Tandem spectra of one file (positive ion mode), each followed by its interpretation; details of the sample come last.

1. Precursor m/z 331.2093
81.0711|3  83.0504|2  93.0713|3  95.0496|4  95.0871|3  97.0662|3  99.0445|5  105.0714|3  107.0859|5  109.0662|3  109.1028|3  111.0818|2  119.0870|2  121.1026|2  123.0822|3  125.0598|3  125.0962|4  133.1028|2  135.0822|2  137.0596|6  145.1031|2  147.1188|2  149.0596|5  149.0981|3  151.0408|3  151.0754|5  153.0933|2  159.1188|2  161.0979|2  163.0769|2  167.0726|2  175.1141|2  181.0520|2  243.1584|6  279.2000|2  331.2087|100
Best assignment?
Tentative composition C15H32NaO6+. Another ion of the same compound would help confirm this. Retention time: 3.0 min.

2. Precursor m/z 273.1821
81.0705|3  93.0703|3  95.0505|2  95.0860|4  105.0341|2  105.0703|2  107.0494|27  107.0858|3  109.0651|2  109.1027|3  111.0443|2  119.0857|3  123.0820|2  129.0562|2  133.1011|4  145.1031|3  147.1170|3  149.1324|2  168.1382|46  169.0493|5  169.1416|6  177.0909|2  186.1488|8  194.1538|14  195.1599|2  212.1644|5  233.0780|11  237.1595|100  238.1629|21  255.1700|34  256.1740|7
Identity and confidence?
Tentative composition C13H25N2O4+. Estimated probability 0.62. Retention time: 3.0 min.
Peaks: 107.0494 = C7H7O+ | 168.1382 = C10H18NO+ | 186.1488 = C10H20NO2+ (loss of C3H5NO2) | 194.1538 = C12H20NO+ (loss of CH5NO3) | 212.1644 = C12H22NO2+ (loss of CH3NO2) | 237.1595 = C13H21N2O2+ (loss of 2 H2O) | 255.1700 = C13H23N2O3+ (loss of H2O)

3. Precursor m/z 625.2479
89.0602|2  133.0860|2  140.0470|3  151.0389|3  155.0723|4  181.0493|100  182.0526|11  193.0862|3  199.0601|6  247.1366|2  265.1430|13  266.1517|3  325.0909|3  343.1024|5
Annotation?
[M+H]+ of C30H40O14; a weak lead is COc1cc(C(=O)OCC2OC(OC3CC4(C)COC(C)(C3)C4(O)C=CC(C)=CC(=O)O)C(O)C(O)C2O)cc(OC)c1O or something close to it. Likely class: Tannins. Estimated probability 0.64. Retention time: 3.0 min.
Ranked candidates for C30H40O14 [M+H]+: 64% COc1cc(C(=O)OCC2OC(OC3CC4(C)COC(C)(C3)C4(O)C=CC(C)=CC(=O)O)C(O)C(O)C2O)cc(OC)c1O | 36% something else
Peaks: 181.0493 = C9H9O4+ | 199.0601 = C9H11O5+ | 265.1430 = C15H21O4+ | 343.1024 = C15H19O9+

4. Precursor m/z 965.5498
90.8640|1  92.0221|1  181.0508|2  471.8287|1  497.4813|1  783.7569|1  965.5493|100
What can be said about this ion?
The ion is C42H86NaO22+. Another ion of the same compound would help confirm this. Retention time: 2.9 min.

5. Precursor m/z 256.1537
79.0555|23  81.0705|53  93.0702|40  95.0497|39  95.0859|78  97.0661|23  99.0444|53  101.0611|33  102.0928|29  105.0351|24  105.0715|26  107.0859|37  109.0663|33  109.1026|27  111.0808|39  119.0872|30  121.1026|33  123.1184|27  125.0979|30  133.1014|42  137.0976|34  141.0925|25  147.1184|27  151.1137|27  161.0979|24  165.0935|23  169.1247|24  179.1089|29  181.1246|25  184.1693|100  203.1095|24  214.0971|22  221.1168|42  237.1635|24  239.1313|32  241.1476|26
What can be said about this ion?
The ion is C13H22NO4+. Retention time: 3.0 min.

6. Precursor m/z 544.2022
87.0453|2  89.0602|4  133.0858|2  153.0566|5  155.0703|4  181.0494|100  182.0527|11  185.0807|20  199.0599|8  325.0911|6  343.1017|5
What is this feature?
[M+NH4]+ of C24H30O13; a weak lead is COc1cc(C(=O)OCC2OC(Oc3cc(OC)c(OC)c(OC)c3)C(O)C(O)C2O)cc(OC)c1O or something close to it. Likely class: Tannins. Estimated probability 0.53. Retention time: 3.0 min.
Ranked candidates for C24H30O13 [M+NH4]+: 38% COc1cc(C(=O)OCC2OC(Oc3cc(OC)c(OC)c(OC)c3)C(O)C(O)C2O)cc(OC)c1O | 62% something else
Peaks: 155.0703 = C8H11O3+ | 181.0494 = C9H9O4+ | 185.0807 = C9H13O4+ | 199.0599 = C9H11O5+ | 325.0911 = C15H17O8+ | 343.1017 = C15H19O9+

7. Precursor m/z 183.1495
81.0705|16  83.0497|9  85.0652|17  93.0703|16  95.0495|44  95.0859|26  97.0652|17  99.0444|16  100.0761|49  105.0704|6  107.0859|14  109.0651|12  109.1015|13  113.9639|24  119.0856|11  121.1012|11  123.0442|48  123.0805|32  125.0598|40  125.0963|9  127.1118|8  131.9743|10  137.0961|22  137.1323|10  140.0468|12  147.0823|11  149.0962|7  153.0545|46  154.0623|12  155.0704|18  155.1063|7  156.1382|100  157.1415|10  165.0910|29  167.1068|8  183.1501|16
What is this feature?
C10H19N2O+; most likely C10H18N2O as [M+H]+. No structure assigned. Estimated probability 0.81. Retention time: 3.0 min.
Peaks: 81.0705 = C6H9+ | 83.0497 = C5H7O+ | 85.0652 = C5H9O+ (loss of C5H10N2) | 93.0703 = C7H9+ (loss of C3H10N2O) | 95.0495 = C6H7O+ (loss of C4H12N2) | 95.0859 = C7H11+ (loss of C3H8N2O) | 97.0652 = C6H9O+ (loss of C4H10N2) | 100.0761 = C5H10NO+ (loss of C5H9N) | 105.0704 = C8H9+ (loss of C2H10N2O) | 107.0859 = C8H11+ (loss of C2H8N2O) | 109.0651 = C7H9O+ (loss of C3H10N2) | 109.1015 = C8H13+ (loss of C2H6N2O) | 119.0856 = C9H11+ (loss of CH8N2O) | 121.1012 = C9H13+ (loss of CH6N2O) | 125.0963 = C8H13O+ (loss of C2H6N2) | 127.1118 = C8H15O+ (loss of C2H4N2) | 137.0961 = C9H13O+ (loss of CH6N2) | 156.1382 = C9H18NO+ (loss of HCN) | 183.1501 = precursor

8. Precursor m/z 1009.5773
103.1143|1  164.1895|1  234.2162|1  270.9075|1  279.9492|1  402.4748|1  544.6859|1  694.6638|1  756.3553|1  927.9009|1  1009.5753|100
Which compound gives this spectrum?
Tentative composition C44H90NaO23+. Another ion of the same compound would help confirm this. Retention time: 3.0 min.

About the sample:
Listed for the study as a whole: Homo sapiens, environmental samples
MS platform: Orbitrap (Q-Exactive)
Preparation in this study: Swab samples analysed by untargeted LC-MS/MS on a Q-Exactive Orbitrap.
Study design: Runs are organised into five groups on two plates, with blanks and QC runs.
Material: swab
Accession: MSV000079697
